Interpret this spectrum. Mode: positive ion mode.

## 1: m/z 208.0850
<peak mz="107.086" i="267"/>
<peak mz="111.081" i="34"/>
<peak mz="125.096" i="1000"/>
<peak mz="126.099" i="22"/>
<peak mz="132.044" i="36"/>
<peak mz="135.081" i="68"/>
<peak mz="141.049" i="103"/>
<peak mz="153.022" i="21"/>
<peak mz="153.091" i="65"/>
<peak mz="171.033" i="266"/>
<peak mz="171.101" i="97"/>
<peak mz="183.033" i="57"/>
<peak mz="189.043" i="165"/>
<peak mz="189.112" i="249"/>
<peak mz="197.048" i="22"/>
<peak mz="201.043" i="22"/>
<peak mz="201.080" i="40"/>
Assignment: Fragments with one fitting formula: 135.081 C9H11O+. RT 2.7 min.

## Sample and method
Listed for the study as a whole: Homo sapiens, Felis catus
Acquired on: qExactive
Method: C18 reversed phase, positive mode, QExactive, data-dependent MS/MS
Extract: 70% methanol swab extract
Title: Fermentation Festival Samples GNPS
